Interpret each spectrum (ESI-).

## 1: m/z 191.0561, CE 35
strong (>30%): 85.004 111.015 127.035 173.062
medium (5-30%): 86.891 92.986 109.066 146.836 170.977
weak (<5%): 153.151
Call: Best ion formula, uncertain: C7H11O6-. A better scan would help confirm this. Much of the strong signal is not assigned to this ion. The spectrum may be mixed. Retention time: 1464 s.

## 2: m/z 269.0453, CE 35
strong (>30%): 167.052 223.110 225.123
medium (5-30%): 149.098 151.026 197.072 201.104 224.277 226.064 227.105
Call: Best ion formula, uncertain: C15H9O5-. Much of the strong signal is not assigned to this ion. The spectrum may be mixed. Retention time: 1355 s.

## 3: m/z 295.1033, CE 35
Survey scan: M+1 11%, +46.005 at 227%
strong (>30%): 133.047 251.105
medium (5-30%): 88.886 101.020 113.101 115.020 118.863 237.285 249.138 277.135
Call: Best ion formula, uncertain: C11H19O9-. Much of the strong signal is not assigned to this ion. Retention time: 1438 s.

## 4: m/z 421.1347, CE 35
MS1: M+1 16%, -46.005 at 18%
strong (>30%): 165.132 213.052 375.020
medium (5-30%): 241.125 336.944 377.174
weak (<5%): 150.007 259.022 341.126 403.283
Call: Best ion formula, uncertain: C17H25O12-. A better scan would help confirm this. Much of the strong signal is not assigned to this ion. Retention time: 1424 s.

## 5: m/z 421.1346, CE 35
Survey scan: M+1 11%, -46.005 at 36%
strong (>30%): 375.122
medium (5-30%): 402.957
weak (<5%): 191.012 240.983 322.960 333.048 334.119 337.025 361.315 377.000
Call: Best ion formula, uncertain: C17H25O12-. Much of the strong signal is not assigned to this ion. Retention time: 1401 s.

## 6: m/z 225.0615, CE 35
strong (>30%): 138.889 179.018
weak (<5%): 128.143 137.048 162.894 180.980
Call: Best ion formula, uncertain: C7H13O8-. Much of the strong signal is not assigned to this ion. The spectrum may be mixed. Retention time: 1338 s.

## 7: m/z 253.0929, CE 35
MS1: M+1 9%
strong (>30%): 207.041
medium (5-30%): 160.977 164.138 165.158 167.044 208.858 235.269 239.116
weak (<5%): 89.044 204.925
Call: Best ion formula, uncertain: C9H17O8-. A better scan would help confirm this. Much of the strong signal is not assigned to this ion. Retention time: 1377 s.

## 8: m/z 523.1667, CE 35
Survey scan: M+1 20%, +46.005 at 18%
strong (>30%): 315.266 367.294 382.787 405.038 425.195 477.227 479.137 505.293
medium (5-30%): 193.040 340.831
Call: Best ion formula, uncertain: C19H30F3O13-. Another ion of the same compound would help confirm this. Much of the strong signal is not assigned to this ion. Retention time: 1470 s.

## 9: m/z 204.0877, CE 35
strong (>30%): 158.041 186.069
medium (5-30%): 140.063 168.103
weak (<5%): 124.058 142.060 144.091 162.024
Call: Best ion formula, uncertain: C8H14NO5-. Much of the strong signal is not assigned to this ion. The spectrum may be mixed. Retention time: 1347 s.

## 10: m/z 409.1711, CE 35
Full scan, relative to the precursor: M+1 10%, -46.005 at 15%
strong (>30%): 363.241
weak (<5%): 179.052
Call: Best ion formula, uncertain: C17H29O11-. A better scan would help confirm this. Much of the strong signal is not assigned to this ion. Retention time: 1460 s.

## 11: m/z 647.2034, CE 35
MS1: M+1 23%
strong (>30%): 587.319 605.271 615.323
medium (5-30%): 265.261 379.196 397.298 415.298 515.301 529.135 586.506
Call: Best ion formula, uncertain: C24H39O20-. Much of the strong signal is not assigned to this ion. Retention time: 1348 s.

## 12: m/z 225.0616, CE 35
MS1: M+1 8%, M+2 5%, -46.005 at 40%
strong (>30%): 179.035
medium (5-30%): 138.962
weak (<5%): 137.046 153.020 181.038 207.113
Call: Best ion formula, uncertain: C7H13O8-. Much of the strong signal is not assigned to this ion. Retention time: 1377 s.

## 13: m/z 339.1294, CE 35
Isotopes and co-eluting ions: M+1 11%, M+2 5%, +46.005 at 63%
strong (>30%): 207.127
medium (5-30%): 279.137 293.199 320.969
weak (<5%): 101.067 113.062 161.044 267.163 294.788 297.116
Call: Best ion formula, uncertain: C13H23O10-. A better scan would help confirm this. Much of the strong signal is not assigned to this ion. Retention time: 1385 s.

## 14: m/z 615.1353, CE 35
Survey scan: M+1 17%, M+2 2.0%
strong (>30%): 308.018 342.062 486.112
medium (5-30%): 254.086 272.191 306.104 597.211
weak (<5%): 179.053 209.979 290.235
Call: [M-H]- of C20H31N4O16P; best candidate, uncertain: CMP-N-acetyl-beta-neuraminate, CC(=O)NC1C(O)CC(OP(=O)(O)OCC2OC(n3ccc(N)nc3=O)C(O)C2O)(C(=O)O)OC1C(O)C(O)CO. What was isolated is the M+2 isotope of that ion. Retention time: 1404 s.

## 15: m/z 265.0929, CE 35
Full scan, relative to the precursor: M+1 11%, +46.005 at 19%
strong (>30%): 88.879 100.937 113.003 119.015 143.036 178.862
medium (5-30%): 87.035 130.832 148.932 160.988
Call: Best ion formula, uncertain: C10H17O8-. Another ion of the same compound would help confirm this. Much of the strong signal is not assigned to this ion. Retention time: 1491 s.

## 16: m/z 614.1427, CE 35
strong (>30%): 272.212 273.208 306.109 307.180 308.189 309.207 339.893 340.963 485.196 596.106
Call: Best ion formula, uncertain: C20H30N4O16P-. What was isolated is the M+1 isotope of that ion. Retention time: 1421 s.

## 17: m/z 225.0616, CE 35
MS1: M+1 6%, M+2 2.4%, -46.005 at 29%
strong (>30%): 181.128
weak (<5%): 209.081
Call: Best ion formula, uncertain: C7H13O8-. A better scan would help confirm this. Much of the strong signal is not assigned to this ion. Retention time: 1432 s.

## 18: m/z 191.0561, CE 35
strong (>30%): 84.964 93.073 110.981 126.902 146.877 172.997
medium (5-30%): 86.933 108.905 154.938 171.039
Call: Best ion formula, uncertain: C7H11O6-. Much of the strong signal is not assigned to this ion. The spectrum may be mixed. Retention time: 1384 s.

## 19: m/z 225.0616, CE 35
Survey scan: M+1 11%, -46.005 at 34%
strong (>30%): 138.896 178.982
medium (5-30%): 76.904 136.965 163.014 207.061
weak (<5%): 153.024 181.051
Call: Best ion formula, uncertain: C7H13O8-. A better scan would help confirm this. Much of the strong signal is not assigned to this ion. Retention time: 1489 s.

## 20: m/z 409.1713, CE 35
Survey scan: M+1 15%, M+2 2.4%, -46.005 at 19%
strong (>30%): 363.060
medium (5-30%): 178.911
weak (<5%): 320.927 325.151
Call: Composition C17H29O11-; not identified further. A better scan would help confirm this. Much of the strong signal is not assigned to this ion. Retention time: 1496 s.

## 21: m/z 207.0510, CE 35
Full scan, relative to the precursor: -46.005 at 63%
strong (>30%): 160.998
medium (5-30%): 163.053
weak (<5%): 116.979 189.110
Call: Composition C7H11O7-; not identified further. A better scan would help confirm this. Much of the strong signal is not assigned to this ion. Retention time: 1309 s.

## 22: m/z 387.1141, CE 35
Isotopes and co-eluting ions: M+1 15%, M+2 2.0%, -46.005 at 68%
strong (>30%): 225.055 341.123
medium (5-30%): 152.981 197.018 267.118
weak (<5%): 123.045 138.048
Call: Candidate ion formulas, none certain: C16H24N2O5PS- (score 0.54, explains 94%). Retention time: 1410 s.

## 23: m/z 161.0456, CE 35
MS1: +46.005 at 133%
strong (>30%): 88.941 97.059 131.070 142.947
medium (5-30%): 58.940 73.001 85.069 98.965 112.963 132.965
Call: Best ion formula, uncertain: C6H9O5-. Much of the strong signal is not assigned to this ion. Retention time: 1322 s.

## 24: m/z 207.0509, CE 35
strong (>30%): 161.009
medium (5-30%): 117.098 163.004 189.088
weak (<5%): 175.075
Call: Best ion formula, uncertain: C7H11O7-. The spectrum may be mixed. Retention time: 1347 s.
Peak assignments: 161.009: C5H5O6- loss of C2H6O

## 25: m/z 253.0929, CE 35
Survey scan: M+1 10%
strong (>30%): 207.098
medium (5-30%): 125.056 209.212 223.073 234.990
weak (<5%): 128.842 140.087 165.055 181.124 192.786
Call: Best ion formula, uncertain: C9H17O8-. A better scan would help confirm this. Much of the strong signal is not assigned to this ion. Retention time: 1415 s.

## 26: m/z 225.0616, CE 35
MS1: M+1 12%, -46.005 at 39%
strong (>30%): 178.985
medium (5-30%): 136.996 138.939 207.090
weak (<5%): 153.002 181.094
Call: Best ion formula, uncertain: C7H13O8-. A better scan would help confirm this. Much of the strong signal is not assigned to this ion. Retention time: 1412 s.

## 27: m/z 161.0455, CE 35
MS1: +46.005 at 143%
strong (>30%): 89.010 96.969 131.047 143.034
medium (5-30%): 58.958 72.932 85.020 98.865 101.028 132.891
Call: Best ion formula, uncertain: C6H9O5-. Much of the strong signal is not assigned to this ion. Retention time: 1365 s.

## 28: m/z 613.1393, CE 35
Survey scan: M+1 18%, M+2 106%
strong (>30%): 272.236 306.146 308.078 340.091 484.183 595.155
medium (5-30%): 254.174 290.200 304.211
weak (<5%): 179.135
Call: Likely CMP-N-acetyl-beta-neuraminate, CC(=O)NC1C(O)CC(OP(=O)(O)OCC2OC(n3ccc(N)nc3=O)C(O)C2O)(C(=O)O)OC1C(O)C(O)CO (C20H31N4O16P, [M-H]-). Class: Pyrimidine nucleotides. A better scan would help confirm this. Retention time: 1405 s.
Possible structures for C20H31N4O16P [M-H]- (probability): CMP-N-acetyl-beta-neuraminate, CC(=O)NC1C(O)CC(OP(=O)(O)OCC2OC(n3ccc(N)nc3=O)C(O)C2O)(C(=O)O)OC1C(O)C(O)CO, p=0.74; something else, p=0.26
Peak assignments: 340.091: C10H19N3O8P-; 308.078: C14H14NO7-; 306.146: C15H20N3O4-; 254.174: C12H22N4O2-•

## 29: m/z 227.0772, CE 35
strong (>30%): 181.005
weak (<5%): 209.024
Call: Best ion formula, uncertain: C7H15O8-. A better scan would help confirm this. Much of the strong signal is not assigned to this ion. The spectrum may be mixed. Retention time: 1341 s.

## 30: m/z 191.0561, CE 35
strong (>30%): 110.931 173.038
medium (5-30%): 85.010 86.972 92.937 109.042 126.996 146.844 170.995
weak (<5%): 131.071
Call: Best ion formula, uncertain: C7H11O6-. A better scan would help confirm this. Much of the strong signal is not assigned to this ion. The spectrum may be mixed. Retention time: 1335 s.

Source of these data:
Listed for the study as a whole: Petroselinum crispum, blank sample
Instrument: LTQ-FT (Thermo Fisher Scientific)
Sample metadata: tissue: shoot; organism: Petroselinum crispum; treatment: greenhouse grown, 34S labeled; cultivar: Paramount
Project: LC-MS analysis of parsley
